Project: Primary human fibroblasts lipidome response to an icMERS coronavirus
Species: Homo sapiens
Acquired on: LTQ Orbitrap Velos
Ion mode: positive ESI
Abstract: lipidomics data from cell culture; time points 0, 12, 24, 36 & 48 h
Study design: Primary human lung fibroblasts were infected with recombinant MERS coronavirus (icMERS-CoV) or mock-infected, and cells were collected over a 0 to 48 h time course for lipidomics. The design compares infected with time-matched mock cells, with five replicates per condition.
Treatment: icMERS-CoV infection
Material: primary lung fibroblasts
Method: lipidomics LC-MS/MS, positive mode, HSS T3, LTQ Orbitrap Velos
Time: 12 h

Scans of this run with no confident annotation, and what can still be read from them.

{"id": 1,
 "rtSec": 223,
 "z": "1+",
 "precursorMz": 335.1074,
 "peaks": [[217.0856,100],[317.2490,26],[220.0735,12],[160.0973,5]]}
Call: Likely Penicillin G, CC1(C)SC2C(NC(=O)Cc3ccccc3)C(=O)N2C1C(=O)O or a close isomer (C16H18N2O4S, [M+H]+). This scan alone may not settle the call.
Candidates for C16H18N2O4S [M+H]+, with the chance of each: Penicillin G, CC1(C)SC2C(NC(=O)Cc3ccccc3)C(=O)N2C1C(=O)O 0.83; benzylpenicillenic acid, CC(C)(S)C(NC=C1N=C(Cc2ccccc2)OC1=O)C(=O)O 0.03; none of these 0.14
Peak assignments: 160.0973 C7H14NO3+; 217.0856 C13H13O3+; 220.0735 C12H12O4+•

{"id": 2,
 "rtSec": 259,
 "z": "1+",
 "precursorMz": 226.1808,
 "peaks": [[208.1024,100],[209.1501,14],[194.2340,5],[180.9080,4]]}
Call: Best ion formula, uncertain: C13H24NO2+. Much of the strong signal is not assigned to this ion.

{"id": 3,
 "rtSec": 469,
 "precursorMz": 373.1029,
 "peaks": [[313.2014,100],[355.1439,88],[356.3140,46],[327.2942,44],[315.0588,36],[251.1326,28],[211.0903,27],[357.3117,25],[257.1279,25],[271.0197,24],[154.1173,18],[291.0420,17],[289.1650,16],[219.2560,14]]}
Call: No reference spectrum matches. No formula scored well.

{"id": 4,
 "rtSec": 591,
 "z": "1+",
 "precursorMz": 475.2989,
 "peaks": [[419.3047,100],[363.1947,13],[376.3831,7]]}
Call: Best ion formula, uncertain: C28H44O4P+. This scan alone may not settle the call.

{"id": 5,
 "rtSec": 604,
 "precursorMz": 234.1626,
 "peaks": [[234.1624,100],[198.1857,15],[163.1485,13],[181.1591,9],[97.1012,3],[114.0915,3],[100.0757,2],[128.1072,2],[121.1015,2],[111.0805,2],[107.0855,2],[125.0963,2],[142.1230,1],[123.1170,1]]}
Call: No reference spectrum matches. No formula scored well. Precursor loses HCl to 198.1857. Low-mass fragments fit 163.1485 C12H19+, 142.1230 C8H16NO+, 128.1072 C7H14NO+, 114.0915 C6H12NO+, 100.0757 C5H10NO+, 97.1012 C7H13+.

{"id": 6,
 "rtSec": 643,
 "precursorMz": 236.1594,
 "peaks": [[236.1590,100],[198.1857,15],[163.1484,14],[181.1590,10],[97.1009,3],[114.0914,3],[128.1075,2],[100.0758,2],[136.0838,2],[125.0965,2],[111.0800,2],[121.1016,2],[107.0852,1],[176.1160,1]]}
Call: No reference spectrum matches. No formula scored well. Low-mass fragments fit 163.1484 C12H19+, 128.1075 C7H14NO+, 114.0914 C6H12NO+, 100.0758 C5H10NO+.

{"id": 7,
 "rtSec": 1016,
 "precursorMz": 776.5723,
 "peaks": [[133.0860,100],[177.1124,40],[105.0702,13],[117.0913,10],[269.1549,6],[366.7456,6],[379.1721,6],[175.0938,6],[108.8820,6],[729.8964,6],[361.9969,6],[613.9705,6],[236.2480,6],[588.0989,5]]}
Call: Best ion formula, uncertain: C38H82NO14+.
Candidates for C38H78O14 [M+NH4]+, with the chance of each: CCCCCCCCCCCCOCCOCCOCCOCCOCCOCCOCCOCCOCCOCCOCCOCCOCCO 0.17; none of these 0.83
Peak assignments: 105.0702 C8H9+; 117.0913 C6H13O2+; 133.0860 C6H13O3+; 177.1124 C8H17O4+; 269.1549 C18H21O2+

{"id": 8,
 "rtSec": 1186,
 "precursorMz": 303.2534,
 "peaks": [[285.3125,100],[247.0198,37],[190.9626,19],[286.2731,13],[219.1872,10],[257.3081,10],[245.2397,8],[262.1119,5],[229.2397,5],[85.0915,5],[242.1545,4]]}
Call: Best ion formula, uncertain: C17H35O4+. Another ion of the same compound would help confirm this. Much of the strong signal is not assigned to this ion.

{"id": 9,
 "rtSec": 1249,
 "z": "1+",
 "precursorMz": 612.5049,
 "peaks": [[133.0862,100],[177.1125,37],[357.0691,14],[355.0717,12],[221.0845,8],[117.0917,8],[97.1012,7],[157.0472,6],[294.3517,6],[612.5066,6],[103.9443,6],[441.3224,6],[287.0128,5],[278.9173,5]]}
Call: Tentatively CCCCCCCCCCCCCCCCOCCOCCOCCOCCOCCOCCOCCOCCO or a related isomer (C32H66O9, [M+NH4]+).
Candidates for C32H66O9 [M+NH4]+, with the chance of each: CCCCCCCCCCCCCCCCOCCOCCOCCOCCOCCOCCOCCOCCO 0.30; none of these 0.70
Peak assignments: 97.1012 C7H13+; 117.0917 C6H13O2+; 612.5066 C32H70NO9+ precursor

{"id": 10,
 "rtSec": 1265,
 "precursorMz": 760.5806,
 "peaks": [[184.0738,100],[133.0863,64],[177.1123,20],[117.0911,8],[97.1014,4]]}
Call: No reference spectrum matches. No formula scored well. Low-mass fragments fit 133.0863 C6H13O3+, 117.0911 C6H13O2+. Commonly read as 133.0863 (polyethylene glycol unit), though other structures fit.

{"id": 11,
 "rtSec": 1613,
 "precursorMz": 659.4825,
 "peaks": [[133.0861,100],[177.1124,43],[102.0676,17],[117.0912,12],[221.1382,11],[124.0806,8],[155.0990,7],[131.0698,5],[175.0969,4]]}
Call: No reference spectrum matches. No formula scored well. Low-mass fragments fit 133.0861 C6H13O3+, 117.0912 C6H13O2+. Commonly read as 133.0861 (polyethylene glycol unit), though other structures fit.

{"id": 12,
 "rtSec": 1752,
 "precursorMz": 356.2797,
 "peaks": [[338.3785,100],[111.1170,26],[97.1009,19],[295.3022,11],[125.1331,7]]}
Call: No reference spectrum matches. No formula scored well. Low-mass fragments fit 125.1331 C9H17+, 111.1170 C8H15+, 97.1009 C7H13+.

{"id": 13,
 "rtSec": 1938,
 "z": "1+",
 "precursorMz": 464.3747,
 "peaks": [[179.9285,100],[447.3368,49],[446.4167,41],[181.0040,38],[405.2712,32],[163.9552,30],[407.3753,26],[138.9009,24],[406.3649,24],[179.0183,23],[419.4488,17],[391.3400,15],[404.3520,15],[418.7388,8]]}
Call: Best ion formula, uncertain: C28H50NO4+. Much of the strong signal is not assigned to this ion.

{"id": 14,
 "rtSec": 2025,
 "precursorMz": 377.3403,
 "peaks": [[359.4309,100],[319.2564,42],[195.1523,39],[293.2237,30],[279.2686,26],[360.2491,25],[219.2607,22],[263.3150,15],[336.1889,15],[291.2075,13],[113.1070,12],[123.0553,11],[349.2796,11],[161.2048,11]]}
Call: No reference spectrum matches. No formula scored well. Low-mass fragments fit 123.0553 C6H7N2O+, 113.1070 C6H13N2+.

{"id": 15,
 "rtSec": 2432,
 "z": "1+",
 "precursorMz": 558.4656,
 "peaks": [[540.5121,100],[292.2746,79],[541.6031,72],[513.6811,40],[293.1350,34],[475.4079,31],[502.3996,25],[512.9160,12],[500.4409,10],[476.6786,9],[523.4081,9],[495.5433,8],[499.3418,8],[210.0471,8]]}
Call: The ion is C34H60N3O3+. This scan alone may not settle the call.

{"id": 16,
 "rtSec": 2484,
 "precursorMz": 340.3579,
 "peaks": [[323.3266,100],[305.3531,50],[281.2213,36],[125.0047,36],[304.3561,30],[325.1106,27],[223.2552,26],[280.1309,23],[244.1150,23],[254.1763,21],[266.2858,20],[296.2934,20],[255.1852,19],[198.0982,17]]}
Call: Best ion formula, uncertain: C22H46NO+. Much of the strong signal is not assigned to this ion.

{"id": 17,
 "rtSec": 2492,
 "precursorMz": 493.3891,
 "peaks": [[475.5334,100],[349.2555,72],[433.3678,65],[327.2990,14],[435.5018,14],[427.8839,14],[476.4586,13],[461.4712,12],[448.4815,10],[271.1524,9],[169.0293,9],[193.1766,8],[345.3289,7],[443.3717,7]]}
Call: Best ion formula, uncertain: C30H53O5+. Much of the strong signal is not assigned to this ion.

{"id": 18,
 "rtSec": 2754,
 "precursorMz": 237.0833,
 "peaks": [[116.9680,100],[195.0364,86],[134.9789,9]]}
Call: Reads as calcium adduct ion (CaC8H21O3S+).

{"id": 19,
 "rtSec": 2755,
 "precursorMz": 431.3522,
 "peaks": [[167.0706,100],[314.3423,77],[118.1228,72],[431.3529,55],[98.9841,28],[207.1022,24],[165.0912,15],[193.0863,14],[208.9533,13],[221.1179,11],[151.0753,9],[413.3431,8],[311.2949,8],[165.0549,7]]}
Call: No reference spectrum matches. No formula scored well. Low-mass fragments fit 118.1228 C6H16NO+.

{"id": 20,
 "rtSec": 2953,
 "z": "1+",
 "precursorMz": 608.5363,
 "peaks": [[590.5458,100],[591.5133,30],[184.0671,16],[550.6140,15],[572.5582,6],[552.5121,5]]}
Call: Likely inorganic or metal-containing ion.

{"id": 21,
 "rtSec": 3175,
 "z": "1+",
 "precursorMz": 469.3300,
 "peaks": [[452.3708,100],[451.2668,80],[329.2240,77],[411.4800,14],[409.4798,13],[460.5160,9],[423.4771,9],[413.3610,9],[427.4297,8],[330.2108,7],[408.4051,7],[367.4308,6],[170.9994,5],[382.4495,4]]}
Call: Best ion formula, uncertain: C28H46NaO4+. Another ion of the same compound would help confirm this.

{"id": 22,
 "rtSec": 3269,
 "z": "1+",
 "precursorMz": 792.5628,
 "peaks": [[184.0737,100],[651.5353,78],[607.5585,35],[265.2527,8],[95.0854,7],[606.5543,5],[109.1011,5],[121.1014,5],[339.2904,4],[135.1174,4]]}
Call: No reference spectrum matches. No formula scored well. Low-mass fragments fit 121.1014 C9H13+, 109.1011 C8H13+, 95.0854 C7H11+.

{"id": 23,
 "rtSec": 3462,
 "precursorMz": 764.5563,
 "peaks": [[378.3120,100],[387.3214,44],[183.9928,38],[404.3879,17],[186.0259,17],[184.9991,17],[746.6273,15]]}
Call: Best ion formula, uncertain: C42H80NNaO7P+. Another ion of the same compound would help confirm this.

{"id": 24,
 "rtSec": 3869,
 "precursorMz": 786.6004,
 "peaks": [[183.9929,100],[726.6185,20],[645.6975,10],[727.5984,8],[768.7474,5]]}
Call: Best ion formula, uncertain: C44H85NO8P+.
Peak assignments: 183.9929 C7H5O4P+•; 727.5984 C43H84O6P+ (CHNO2 lost)

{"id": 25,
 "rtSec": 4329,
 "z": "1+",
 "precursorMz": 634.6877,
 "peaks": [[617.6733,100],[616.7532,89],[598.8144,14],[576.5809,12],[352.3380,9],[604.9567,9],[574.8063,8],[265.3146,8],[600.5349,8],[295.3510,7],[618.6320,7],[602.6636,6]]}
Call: Likely inorganic or metal-containing ion.
